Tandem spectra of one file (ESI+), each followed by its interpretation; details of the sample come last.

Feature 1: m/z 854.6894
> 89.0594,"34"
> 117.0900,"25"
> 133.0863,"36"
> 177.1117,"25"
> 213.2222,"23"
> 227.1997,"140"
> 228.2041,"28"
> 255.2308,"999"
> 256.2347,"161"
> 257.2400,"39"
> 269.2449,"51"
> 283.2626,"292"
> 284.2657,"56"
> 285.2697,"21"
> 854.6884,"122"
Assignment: Likely formula C46H92O12 ([M+NH4]+, ion C46H96NO12+). Likely class: Fatty Acyls. Estimated probability 0.88. tR 571 s.
Assigned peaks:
  m/z 227.1997 C14H27O2+
  m/z 255.2308 C16H31O2+
  m/z 283.2626 C18H35O2+
  m/z 854.6884 precursor
Possible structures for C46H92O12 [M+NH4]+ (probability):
  0.15 CCCCCCCCCCCCCC(=O)OCCOCCOCCOCCOCCOCCOCCOCCOCCOCCOCCCCCCCCCCCC (in silico)
  0.06 CCCCCCCCCCCCCCOCCOCCOCCOCCOCCOCCOCCOCCOCCOCCOC(=O)CCCCCCCCCCC (in silico)
  0.79 not listed

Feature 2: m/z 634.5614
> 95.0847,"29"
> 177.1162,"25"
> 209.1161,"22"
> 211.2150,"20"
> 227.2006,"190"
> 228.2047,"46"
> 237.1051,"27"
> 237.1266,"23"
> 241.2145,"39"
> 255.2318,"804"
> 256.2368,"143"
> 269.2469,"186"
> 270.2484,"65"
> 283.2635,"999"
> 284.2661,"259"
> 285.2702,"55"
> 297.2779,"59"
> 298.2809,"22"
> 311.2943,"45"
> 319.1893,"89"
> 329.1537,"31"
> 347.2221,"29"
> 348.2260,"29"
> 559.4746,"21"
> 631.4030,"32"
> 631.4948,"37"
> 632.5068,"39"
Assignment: Tentative composition C36H76NO7+. Estimated probability 0.66. tR 590 s.
Assigned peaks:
  m/z 227.2006 C14H27O2+
  m/z 255.2318 C16H31O2+
  m/z 269.2469 C17H33O2+
  m/z 283.2635 C18H35O2+
  m/z 297.2779 C19H37O2+
  m/z 311.2943 C20H39O2+
Possible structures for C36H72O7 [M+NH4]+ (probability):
  0.42 CCCCCCCCCCCCCCCC(=O)OCCOCCOCCOCCOCCOCCCCCCCCCC
  0.58 not listed

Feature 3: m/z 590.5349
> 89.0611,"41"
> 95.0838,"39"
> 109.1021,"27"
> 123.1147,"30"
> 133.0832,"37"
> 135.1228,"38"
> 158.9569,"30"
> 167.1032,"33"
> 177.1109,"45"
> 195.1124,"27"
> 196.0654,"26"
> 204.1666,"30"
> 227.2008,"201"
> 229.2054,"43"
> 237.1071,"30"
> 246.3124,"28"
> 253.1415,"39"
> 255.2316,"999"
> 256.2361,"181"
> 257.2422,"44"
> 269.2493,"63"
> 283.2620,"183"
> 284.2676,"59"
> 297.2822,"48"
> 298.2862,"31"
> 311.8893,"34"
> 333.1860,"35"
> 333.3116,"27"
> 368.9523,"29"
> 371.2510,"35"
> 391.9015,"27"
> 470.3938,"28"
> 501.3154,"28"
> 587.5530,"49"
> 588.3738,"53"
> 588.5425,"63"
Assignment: Tentative composition C34H72NO6+. A better scan would help confirm this. Estimated probability 0.77. tR 595 s.
Assigned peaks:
  m/z 227.2008 C14H27O2+
  m/z 255.2316 C16H31O2+
  m/z 269.2493 C17H33O2+
  m/z 283.2620 C18H35O2+

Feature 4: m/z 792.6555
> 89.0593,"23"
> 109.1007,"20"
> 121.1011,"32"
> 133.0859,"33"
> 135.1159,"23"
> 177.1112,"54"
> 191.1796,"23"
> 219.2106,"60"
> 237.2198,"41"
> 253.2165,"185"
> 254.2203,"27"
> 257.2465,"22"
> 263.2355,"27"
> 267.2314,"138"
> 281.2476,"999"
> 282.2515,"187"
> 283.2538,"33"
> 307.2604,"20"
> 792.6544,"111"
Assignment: Tentative composition C44H90NO10+. Estimated probability 0.54. tR 581 s.
Assigned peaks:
  m/z 219.2106 C16H27+
  m/z 237.2198 C16H29O+
  m/z 253.2165 C16H29O2+
  m/z 267.2314 C17H31O2+
  m/z 281.2476 C18H33O2+
  m/z 792.6544 precursor
Possible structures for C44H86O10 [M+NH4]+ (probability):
  0.19 CCCCCCC=CCCCCCCCC(=O)OCCOCCOCCOCCOCCOCCOCCOCCOCCCCCCCCCCCC (in silico)
  0.81 not listed

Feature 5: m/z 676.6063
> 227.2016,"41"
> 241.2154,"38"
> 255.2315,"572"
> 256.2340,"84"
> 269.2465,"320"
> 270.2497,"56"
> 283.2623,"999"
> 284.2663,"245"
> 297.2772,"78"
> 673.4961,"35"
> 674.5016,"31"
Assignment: Tentative formulas, best first: C43H82NO2S+ 0.65; C46H78NO2+ 0.16. Under C43H82NO2S+: fragment formulas: 297.2772 C19H37O2+, 283.2623 C18H35O2+, 269.2465 C17H33O2+, 255.2315 C16H31O2+, 227.2016 C14H27O2+. tR 581 s.

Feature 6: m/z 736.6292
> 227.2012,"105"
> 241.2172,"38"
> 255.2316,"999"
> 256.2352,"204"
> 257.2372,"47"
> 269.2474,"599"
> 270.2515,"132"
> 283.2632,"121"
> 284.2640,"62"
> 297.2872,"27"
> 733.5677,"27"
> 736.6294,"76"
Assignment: Tentative composition C41H86NO9+. Estimated probability 0.58. tR 595 s.
Assigned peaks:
  m/z 227.2012 C14H27O2+
  m/z 255.2316 C16H31O2+
  m/z 269.2474 C17H33O2+
  m/z 283.2632 C18H35O2+
  m/z 736.6294 precursor
Possible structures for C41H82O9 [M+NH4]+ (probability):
  0.16 CCCCCCCCCCCCCOCCOCCOCCOCCOCCOCCOCCOC(=O)CCCCCCCCCCCCC (in silico)
  0.84 not listed

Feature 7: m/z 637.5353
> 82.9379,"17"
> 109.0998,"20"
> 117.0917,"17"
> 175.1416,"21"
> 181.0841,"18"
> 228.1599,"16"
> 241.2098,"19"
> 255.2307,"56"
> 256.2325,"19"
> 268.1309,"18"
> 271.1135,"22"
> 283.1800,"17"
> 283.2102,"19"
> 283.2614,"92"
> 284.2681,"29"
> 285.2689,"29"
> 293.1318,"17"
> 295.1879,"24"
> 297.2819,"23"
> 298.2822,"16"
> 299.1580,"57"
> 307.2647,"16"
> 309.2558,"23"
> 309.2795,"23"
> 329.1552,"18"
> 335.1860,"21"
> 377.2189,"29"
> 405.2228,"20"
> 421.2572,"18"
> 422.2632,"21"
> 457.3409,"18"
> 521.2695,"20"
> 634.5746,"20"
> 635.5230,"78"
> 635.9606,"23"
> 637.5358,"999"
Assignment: Tentative composition C39H73O6+. A better scan would help confirm this. tR 593 s.

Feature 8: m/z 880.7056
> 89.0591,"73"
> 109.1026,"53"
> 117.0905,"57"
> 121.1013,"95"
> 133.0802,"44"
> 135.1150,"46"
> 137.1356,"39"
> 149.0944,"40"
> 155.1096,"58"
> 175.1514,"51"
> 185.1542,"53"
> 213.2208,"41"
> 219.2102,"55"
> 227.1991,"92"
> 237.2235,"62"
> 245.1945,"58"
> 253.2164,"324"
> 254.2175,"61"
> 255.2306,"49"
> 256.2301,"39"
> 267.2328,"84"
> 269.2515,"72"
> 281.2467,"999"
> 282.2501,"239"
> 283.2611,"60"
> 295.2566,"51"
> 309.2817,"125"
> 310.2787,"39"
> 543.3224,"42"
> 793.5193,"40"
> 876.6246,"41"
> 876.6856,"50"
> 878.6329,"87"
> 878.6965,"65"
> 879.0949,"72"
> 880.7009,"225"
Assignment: By mass alone: 121.1013 C9H13+, 89.0591 C4H9O2+. tR 577 s.

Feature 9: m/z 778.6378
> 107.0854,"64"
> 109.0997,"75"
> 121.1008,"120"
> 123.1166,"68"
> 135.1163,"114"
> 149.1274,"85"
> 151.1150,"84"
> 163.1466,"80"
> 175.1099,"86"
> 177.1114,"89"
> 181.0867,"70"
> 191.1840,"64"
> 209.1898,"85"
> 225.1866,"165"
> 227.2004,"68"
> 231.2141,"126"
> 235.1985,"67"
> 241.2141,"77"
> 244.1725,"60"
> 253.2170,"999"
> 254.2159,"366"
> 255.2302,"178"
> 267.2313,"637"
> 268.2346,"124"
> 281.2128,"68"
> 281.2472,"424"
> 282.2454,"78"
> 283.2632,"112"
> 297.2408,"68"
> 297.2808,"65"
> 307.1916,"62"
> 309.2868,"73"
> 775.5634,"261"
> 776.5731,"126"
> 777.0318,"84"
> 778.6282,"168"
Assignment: By mass alone: 135.1163 C10H15+, 123.1166 C9H15+, 121.1008 C9H13+, 107.0854 C8H11+. tR 569 s.

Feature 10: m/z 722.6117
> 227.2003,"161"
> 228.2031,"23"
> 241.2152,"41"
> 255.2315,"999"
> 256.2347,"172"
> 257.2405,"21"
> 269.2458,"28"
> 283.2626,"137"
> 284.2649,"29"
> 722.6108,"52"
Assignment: Tentative formulas, best first: C47H80NO4+ 0.11. tR 580 s.

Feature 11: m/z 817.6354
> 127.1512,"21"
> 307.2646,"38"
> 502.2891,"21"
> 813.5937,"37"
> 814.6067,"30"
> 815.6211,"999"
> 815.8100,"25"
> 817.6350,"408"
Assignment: Tentative composition C44H90NaO11+. This ion alone may not settle the call. tR 574 s.

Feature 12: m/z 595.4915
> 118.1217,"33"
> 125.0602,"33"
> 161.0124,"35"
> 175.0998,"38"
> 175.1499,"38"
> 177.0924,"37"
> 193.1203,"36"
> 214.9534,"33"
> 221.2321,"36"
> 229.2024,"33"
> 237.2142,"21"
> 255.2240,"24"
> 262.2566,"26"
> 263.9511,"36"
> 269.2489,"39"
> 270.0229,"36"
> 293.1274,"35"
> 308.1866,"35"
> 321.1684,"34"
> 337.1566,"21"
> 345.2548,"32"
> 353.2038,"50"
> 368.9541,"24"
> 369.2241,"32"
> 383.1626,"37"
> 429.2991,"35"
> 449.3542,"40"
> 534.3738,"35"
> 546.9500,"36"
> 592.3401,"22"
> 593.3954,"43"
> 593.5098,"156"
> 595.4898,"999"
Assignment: Tentative composition C34H68NaO6+. This ion alone may not settle the call. tR 596 s.

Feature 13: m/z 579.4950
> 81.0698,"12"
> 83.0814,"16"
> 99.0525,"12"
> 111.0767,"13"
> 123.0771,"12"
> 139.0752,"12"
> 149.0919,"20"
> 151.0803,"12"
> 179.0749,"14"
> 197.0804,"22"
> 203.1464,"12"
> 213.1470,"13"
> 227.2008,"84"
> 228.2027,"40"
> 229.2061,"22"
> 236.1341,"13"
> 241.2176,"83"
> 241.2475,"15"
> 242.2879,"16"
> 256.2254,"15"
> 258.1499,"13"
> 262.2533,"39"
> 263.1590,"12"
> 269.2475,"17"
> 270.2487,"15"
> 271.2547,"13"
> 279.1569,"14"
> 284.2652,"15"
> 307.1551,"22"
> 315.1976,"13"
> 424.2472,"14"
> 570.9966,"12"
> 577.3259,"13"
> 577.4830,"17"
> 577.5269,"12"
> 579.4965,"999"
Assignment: Tentative composition C34H68NaO5+. This ion alone may not settle the call. tR 574 s.

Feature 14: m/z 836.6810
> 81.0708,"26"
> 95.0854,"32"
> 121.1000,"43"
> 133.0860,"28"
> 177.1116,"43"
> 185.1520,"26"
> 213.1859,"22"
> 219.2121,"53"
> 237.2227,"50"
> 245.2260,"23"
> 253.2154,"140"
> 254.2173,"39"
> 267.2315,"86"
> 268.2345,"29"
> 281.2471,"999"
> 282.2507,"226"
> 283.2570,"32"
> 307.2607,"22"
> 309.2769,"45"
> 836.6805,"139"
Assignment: Likely formula C46H90O11 ([M+NH4]+, ion C46H94NO11+). Estimated probability 0.85. tR 578 s.
Assigned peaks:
  m/z 219.2121 C16H27+
  m/z 237.2227 C16H29O+
  m/z 253.2154 C16H29O2+
  m/z 267.2315 C17H31O2+
  m/z 281.2471 C18H33O2+
  m/z 836.6805 precursor
Possible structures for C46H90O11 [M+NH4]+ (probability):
  0.18 CCCCCCC=CCCCCCCCC(=O)OCCOCCOCCOCCOCCOCCOCCOCCOCCOCCCCCCCCCCCC (in silico)
  0.82 not listed

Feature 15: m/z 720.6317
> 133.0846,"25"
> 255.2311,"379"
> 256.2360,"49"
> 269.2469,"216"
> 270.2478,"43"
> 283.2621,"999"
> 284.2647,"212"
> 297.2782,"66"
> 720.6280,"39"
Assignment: Tentatively CCCCCCCCCCCCCCCC(=O)OCCOCCOCCOCCOCCOCCOCCCCCCCCCCCCC or a related isomer (C41H82O8, [M+NH4]+). Estimated probability 0.66. tR 571 s.
Assigned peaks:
  m/z 255.2311 C16H31O2+
  m/z 269.2469 C17H33O2+
  m/z 283.2621 C18H35O2+
  m/z 297.2782 C19H37O2+
  m/z 720.6280 precursor

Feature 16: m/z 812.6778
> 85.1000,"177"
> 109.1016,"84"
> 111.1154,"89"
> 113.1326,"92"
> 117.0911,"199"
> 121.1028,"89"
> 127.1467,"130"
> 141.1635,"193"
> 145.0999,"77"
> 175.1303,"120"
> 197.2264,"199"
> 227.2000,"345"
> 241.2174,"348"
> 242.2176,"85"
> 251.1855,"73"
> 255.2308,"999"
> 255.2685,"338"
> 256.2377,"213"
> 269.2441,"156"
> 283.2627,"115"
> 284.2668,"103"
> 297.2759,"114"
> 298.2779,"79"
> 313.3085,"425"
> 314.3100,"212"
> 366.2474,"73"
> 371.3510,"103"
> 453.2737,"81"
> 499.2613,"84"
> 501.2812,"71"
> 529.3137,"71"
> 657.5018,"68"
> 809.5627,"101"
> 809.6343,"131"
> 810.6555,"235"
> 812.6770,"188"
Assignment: Tentative composition C51H90NO6+. tR 570 s.
Assigned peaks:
  m/z 109.1016 C8H13+
  m/z 113.1326 C8H17+
  m/z 117.0911 C6H13O2+
  m/z 141.1635 C10H21+
  m/z 197.2264 C14H29+
  m/z 227.2000 C14H27O2+
  m/z 241.2174 C15H29O2+
  m/z 251.1855 C12H27O5+
  m/z 255.2308 C16H31O2+
  m/z 255.2685 C17H35O+
  m/z 283.2627 C18H35O2+
  m/z 313.3085 C20H41O2+
  m/z 371.3510 C23H47O3+
  m/z 812.6770 precursor

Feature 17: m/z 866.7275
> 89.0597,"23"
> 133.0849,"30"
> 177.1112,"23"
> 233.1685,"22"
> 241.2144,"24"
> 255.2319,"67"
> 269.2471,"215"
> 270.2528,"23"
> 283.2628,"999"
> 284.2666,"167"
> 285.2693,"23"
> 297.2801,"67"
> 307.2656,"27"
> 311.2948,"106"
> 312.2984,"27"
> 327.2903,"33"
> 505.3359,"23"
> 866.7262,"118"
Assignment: Tentative composition C48H100NO11+. Estimated probability 0.54. tR 578 s.
Assigned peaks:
  m/z 255.2319 C16H31O2+
  m/z 269.2471 C17H33O2+
  m/z 283.2628 C18H35O2+
  m/z 297.2801 C19H37O2+
  m/z 311.2948 C20H39O2+
  m/z 866.7262 precursor
Possible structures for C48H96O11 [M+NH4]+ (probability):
  0.19 CCCCCCCCCCCCCCCC(=O)OCCOCCOCCOCCOCCOCCOCCOCCOCCOCCCCCCCCCCCCCC (in silico)
  0.81 not listed

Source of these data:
Sample origin: Homo sapiens
Mass spectrometer: maXis
This injection: method: reverse phase C18, ESI positive, maXis Impact HD; time: lab visit; treatment: immunosuppressant therapy after organ transplant; side: Right; clinical group: transplant recipients, chronic illness; extract: methanol 100%; material: face skin swab
Project: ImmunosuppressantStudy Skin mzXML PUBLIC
